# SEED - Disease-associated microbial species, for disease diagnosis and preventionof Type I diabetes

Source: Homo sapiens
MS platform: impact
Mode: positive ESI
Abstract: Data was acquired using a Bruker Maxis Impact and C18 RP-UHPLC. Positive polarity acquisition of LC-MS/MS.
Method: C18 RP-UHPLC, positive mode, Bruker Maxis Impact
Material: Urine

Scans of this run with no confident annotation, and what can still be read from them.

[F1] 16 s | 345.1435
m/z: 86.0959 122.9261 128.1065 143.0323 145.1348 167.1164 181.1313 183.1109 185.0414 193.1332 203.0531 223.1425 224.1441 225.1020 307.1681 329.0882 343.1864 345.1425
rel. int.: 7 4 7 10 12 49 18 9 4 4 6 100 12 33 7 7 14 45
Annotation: C13H26KN2O6+; most likely C13H26N2O6 as [M+K]+. No structure assigned. Likely class: Organooxygen compounds. This ion alone may not settle the call.
Peak assignments: 86.0959 C5H12N+; 128.1065 C7H14NO+; 145.1348 C7H17N2O+; 193.1332 C11H17N2O+; 225.1020 C9H18KN2O2+; 345.1425 C13H26KN2O6+ precursor

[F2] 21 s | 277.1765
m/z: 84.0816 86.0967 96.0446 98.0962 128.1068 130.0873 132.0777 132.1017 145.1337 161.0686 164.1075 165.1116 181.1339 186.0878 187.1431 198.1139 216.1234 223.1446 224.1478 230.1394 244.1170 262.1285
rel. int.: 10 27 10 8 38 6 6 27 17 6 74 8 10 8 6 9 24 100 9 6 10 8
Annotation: C12H25N2O5+; most likely C12H24N2O5 as [M+H]+. No structure assigned.
Peak assignments: 84.0816 C5H10N+; 86.0967 C5H12N+; 96.0446 C5H6NO+; 98.0962 C6H12N+; 128.1068 C7H14NO+; 130.0873 C6H12NO2+; 132.1017 C6H14NO2+; 145.1337 C7H17N2O+; 164.1075 C10H14NO+; 181.1339 C10H17N2O+ loss of C2H8O4; 198.1139 C10H16NO3+ loss of C2H9NO2; 216.1234 C10H18NO4+ loss of C2H7NO; 223.1446 C12H19N2O2+ loss of 3 H2O; 230.1394 C11H20NO4+ loss of CH5NO
Candidates for C12H24N2O5 [M+H]+, with the chance of each: CC(=O)NCCCCCNCC(=O)C(O)C(O)CO (in silico) 0.14; CC(=O)NCCCCCNCC1(O)OCC(O)C1O (in silico) 0.04; CC(=O)NCCCCCNCC1OC(O)C(O)C1O (in silico) 0.03; other 0.79

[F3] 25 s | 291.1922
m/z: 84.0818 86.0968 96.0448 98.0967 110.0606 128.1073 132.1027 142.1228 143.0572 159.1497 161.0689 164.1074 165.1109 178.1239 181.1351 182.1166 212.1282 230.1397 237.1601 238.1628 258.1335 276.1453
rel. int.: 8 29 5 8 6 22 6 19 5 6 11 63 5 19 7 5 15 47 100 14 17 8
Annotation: Neutral losses: 3 H2O to 237.1601. Fragments with one fitting formula: 98.0967 C6H12N+, 86.0968 C5H12N+, 84.0818 C5H10N+. Candidate ion formulas, none certain: C13H27N2O5+, score 0.32.

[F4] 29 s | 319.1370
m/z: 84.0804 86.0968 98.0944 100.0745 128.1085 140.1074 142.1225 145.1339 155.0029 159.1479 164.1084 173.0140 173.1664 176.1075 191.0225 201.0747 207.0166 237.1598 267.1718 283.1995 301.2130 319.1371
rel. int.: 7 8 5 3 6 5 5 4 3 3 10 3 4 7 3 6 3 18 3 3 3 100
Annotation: Fragments with one fitting formula: 164.1084 C10H14NO+, 128.1085 C7H14NO+, 86.0968 C5H12N+, 84.0804 C5H10N+.

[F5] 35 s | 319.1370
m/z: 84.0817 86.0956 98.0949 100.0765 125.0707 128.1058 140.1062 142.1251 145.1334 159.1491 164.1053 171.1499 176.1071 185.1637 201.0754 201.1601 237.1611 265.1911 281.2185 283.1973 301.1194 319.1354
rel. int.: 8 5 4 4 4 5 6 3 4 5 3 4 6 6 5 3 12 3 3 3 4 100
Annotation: Fragments with one fitting formula: 100.0765 C5H10NO+, 86.0956 C5H12N+, 84.0817 C5H10N+.

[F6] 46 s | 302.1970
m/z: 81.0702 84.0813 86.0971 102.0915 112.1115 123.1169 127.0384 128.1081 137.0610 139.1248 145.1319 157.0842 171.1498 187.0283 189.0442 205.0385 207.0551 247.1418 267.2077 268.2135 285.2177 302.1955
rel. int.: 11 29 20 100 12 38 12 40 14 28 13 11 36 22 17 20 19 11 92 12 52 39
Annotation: Composition C15H28NO5+; not identified further. This scan alone may not settle the call.

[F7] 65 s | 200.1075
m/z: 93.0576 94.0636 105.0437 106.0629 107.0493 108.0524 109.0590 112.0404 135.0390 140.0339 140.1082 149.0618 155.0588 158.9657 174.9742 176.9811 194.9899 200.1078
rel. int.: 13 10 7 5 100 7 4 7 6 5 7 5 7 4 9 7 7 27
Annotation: C13H14NO+; most likely C13H13NO as [M+H]+. No structure assigned. This scan alone may not settle the call.
Peak assignments: 93.0576 C6H7N+•; 107.0493 C7H7O+ loss of C6H7N; 200.1078 C13H14NO+ precursor
Candidates for C13H13NO [M+H]+, with the chance of each: 4-(2-pyridin-2-ylethyl)phenol, Oc1ccc(CCc2ccccn2)cc1 0.11; other 0.89

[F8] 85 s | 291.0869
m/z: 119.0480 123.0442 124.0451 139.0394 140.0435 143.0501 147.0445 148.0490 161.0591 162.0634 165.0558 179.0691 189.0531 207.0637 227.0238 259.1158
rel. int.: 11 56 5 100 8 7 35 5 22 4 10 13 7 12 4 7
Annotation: Composition C15H15O6+; not identified further. This scan alone may not settle the call.
Peak assignments: 123.0442 C7H7O2+; 139.0394 C7H7O3+; 143.0501 C10H7O+; 147.0445 C9H7O2+; 161.0591 C10H9O2+; 165.0558 C9H9O3+

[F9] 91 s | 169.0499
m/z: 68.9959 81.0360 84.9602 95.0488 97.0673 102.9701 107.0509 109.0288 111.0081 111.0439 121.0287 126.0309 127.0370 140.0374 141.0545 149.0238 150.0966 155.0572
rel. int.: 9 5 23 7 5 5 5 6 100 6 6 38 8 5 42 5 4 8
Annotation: [M+H]+ of C8H8O4; best candidate, uncertain: 2,6-Dimethoxyquinone, COC1=CC(=O)C=C(OC)C1=O. Likely class: Organooxygen compounds.
Peak assignments: 95.0488 C6H7O+ loss of C2H2O3; 109.0288 C6H5O2+ loss of C2H4O2; 111.0081 C5H3O3+ loss of C3H6O; 111.0439 C6H7O2+ loss of C2H2O2; 121.0287 C7H5O2+ loss of CH4O2; 126.0309 C6H6O3+•; 141.0545 C7H9O3+ loss of CO
Candidates for C8H8O4 [M+H]+, with the chance of each: 2,6-Dimethoxyquinone, COC1=CC(=O)C=C(OC)C1=O 0.59; 2,5-Dimethoxy-1,4-benzoquinone, COC1=CC(=O)C(OC)=CC1=O 0.14; 4,5-dimethoxycyclohexa-3,5-diene-1,2-dione, COC1=CC(=O)C(=O)C=C1OC 0.05; 3,5-dimethoxycyclohexa-3,5-diene-1,2-dione, COC1=CC(=O)C(=O)C(OC)=C1 0.04; other 0.18

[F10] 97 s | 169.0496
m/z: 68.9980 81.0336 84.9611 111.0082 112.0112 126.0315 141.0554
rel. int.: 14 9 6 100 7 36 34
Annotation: [M+H]+ of C8H8O4; best candidate, uncertain: 2,6-Dimethoxyquinone, COC1=CC(=O)C=C(OC)C1=O.
Peak assignments: 68.9980 C3HO2+; 81.0336 C5H5O+ loss of C3H4O3; 111.0082 C5H3O3+ loss of C3H6O; 126.0315 C6H6O3+•; 141.0554 C7H9O3+ loss of CO
Candidates for C8H8O4 [M+H]+, with the chance of each: 2,6-Dimethoxyquinone, COC1=CC(=O)C=C(OC)C1=O 0.60; 2,5-Dimethoxy-1,4-benzoquinone, COC1=CC(=O)C(OC)=CC1=O 0.14; 4,5-dimethoxycyclohexa-3,5-diene-1,2-dione, COC1=CC(=O)C(=O)C=C1OC 0.05; 3,5-dimethoxycyclohexa-3,5-diene-1,2-dione, COC1=CC(=O)C(=O)C(OC)=C1 0.04; other 0.17

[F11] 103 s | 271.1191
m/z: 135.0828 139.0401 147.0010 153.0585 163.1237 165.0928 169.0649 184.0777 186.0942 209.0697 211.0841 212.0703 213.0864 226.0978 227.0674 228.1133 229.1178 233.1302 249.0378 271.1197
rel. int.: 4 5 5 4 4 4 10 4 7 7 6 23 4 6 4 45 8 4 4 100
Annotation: Neutral losses: HNCO to 228.1133, CH3NO to 226.0978. Fragments with one fitting formula: 139.0401 C7H7O3+.

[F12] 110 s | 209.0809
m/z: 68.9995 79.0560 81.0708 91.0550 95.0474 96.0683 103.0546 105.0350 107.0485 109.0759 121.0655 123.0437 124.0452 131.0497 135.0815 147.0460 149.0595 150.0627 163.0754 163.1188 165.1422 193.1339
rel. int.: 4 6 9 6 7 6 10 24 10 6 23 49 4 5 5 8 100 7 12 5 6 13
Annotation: Composition C11H13O4+; not identified further. This scan alone may not settle the call.
Peak assignments: 81.0708 C6H9+; 91.0550 C7H7+; 103.0546 C8H7+; 107.0485 C7H7O+; 121.0655 C8H9O+ loss of C3H4O3; 123.0437 C7H7O2+ loss of C4H6O2; 131.0497 C9H7O+ loss of C2H6O3; 135.0815 C9H11O+ loss of C2H2O3; 149.0595 C9H9O2+ loss of C2H4O2; 163.0754 C10H11O2+ loss of CH2O2

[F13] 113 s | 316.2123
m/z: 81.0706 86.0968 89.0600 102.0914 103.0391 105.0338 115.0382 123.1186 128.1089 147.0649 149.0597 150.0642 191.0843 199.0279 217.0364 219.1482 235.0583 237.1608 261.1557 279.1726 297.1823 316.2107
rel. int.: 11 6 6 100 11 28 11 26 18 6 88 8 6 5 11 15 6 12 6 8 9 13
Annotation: Tentative composition C16H30NO5+.
Peak assignments: 81.0706 C6H9+; 89.0600 C4H9O2+; 103.0391 C4H7O3+; 105.0338 C7H5O+; 115.0382 C5H7O3+; 147.0649 C6H11O4+; 149.0597 C9H9O2+; 316.2107 C16H30NO5+ precursor

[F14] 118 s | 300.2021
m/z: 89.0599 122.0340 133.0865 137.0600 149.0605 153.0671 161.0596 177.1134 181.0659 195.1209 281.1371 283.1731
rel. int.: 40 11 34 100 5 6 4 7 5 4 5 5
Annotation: Likely Hexaethylene glycol, OCCOCCOCCOCCOCCOCCO (C12H26O7, [M+NH4]+). This scan alone may not settle the call.
Peak assignments: 89.0599 C4H9O2+ (*CCOCCO); 133.0865 C6H13O3+ (*CCOCCOCCO); 137.0600 C8H9O2+; 149.0605 C9H9O2+
Candidates for C12H26O7 [M+NH4]+, with the chance of each: Hexaethylene glycol, OCCOCCOCCOCCOCCOCCO 0.78; other 0.22

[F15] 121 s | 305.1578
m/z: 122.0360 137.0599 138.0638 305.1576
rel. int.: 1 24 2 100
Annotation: Likely Hexaethylene glycol, OCCOCCOCCOCCOCCOCCO (C12H26O7, [M+Na]+). This ion alone may not settle the call.
Peak assignments: 137.0599 C8H9O2+; 305.1576 C12H26NaO7+ precursor

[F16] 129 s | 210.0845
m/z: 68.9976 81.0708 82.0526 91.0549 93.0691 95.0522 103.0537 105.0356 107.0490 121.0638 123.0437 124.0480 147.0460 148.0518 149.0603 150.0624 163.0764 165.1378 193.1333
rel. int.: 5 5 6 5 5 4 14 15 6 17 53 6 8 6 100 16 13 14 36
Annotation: Tentative composition C11H13O4+. The selected precursor is its M+1 isotope peak.

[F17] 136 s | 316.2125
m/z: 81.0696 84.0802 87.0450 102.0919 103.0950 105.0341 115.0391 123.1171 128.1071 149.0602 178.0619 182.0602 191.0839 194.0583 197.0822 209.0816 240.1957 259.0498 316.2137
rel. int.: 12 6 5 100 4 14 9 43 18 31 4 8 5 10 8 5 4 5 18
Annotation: C16H30NO5+; most likely C16H29NO5 as [M+H]+. No structure assigned. Likely class: Fatty Acyls.
Peak assignments: 81.0696 C6H9+; 84.0802 C5H10N+; 87.0450 C4H7O2+; 102.0919 C5H12NO+; 105.0341 C7H5O+; 115.0391 C5H7O3+; 123.1171 C9H15+; 128.1071 C7H14NO+; 149.0602 C9H9O2+; 240.1957 C14H26NO2+ loss of C2H4O3; 316.2137 C16H30NO5+ precursor
Candidates for C16H29NO5 [M+H]+, with the chance of each: COC(=O)CCC(=O)OCCN1C(C)(C)CC(O)CC1(C)C 0.21; COC(=O)CCC(=O)OC1CC(C)(C)N(CCO)C(C)(C)C1 (in silico) 0.06; other 0.73

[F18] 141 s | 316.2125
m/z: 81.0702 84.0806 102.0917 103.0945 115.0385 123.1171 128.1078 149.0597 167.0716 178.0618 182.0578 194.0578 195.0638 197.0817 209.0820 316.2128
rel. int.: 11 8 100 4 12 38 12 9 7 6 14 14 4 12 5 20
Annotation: Tentatively the lipid CAR 9:1;O (C16H29NO5, [M+H]+). This scan alone may not settle the call.
Peak assignments: 81.0702 C6H9+; 84.0806 C5H10N+; 102.0917 C5H12NO+; 115.0385 C5H7O3+; 123.1171 C9H15+; 128.1078 C7H14NO+; 149.0597 C9H9O2+; 167.0716 C9H11O3+; 316.2128 C16H30NO5+ precursor

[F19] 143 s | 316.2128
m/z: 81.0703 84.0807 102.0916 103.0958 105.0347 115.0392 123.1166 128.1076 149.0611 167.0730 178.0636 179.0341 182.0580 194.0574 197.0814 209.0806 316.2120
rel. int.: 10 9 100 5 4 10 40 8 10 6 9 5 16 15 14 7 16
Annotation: Tentatively the lipid CAR 9:1;O (C16H29NO5, [M+H]+). This scan alone may not settle the call.
Peak assignments: 81.0703 C6H9+; 84.0807 C5H10N+; 102.0916 C5H12NO+; 105.0347 C7H5O+; 115.0392 C5H7O3+; 123.1166 C9H15+; 128.1076 C7H14NO+; 149.0611 C9H9O2+; 316.2120 C16H30NO5+ precursor

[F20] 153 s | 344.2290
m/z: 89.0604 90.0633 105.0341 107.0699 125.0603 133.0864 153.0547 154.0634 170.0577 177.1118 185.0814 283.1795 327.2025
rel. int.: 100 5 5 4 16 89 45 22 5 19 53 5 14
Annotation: Likely heptaethylene glycol, OCCOCCOCCOCCOCCOCCOCCO (C14H30O8, [M+NH4]+).
Peak assignments: 89.0604 C4H9O2+ (*CCOCCO); 105.0341 C7H5O+; 107.0699 C4H11O3+ (*OCCOCCO); 125.0603 C7H9O2+; 133.0864 C6H13O3+ (*CCOCCOCCO); 153.0547 C8H9O3+; 154.0634 C8H10O3+•; 177.1118 C8H17O4+ (*CCOCCOCCOCCO); 185.0814 C9H13O4+; 327.2025 C14H31O8+ loss of NH3
Candidates for C14H30O8 [M+NH4]+, with the chance of each: heptaethylene glycol, OCCOCCOCCOCCOCCOCCOCCO 0.85; other 0.15

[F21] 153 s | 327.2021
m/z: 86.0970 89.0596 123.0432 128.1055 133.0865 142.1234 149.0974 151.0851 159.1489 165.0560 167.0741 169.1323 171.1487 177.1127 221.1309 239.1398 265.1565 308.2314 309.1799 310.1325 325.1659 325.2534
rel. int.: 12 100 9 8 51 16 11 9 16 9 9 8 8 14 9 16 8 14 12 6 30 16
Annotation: Fragments with one fitting formula: 149.0974 C10H13O+, 89.0596 C4H9O2+, 86.0970 C5H12N+.

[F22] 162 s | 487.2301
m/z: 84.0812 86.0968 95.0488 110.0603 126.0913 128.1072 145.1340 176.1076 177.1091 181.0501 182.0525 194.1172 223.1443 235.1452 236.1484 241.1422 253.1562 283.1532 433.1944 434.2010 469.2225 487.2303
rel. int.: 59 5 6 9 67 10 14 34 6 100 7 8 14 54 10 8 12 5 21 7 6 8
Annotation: Candidate ion formulas, none certain: C22H35N2O10+, score 0.60. Top candidate: [M+H]+ of C22H34N2O10. Under C22H35N2O10+: assigned ions: 469.2225 C22H33N2O9+, 434.2010 C19H32NO10+, 283.1532 C15H23O5+, 253.1562 C13H21N2O3+, 235.1452 C13H19N2O2+, 223.1443 C12H19N2O2+, 194.1172 C11H16NO2+, 181.0501 C9H9O4+, 176.1076 C11H14NO+, 145.1340 C7H17N2O+, 128.1072 C7H14NO+, 126.0913 C7H12NO+, 110.0603 C6H8NO+, 95.0488 C6H7O+, 86.0968 C5H12N+, 84.0812 C5H10N+.
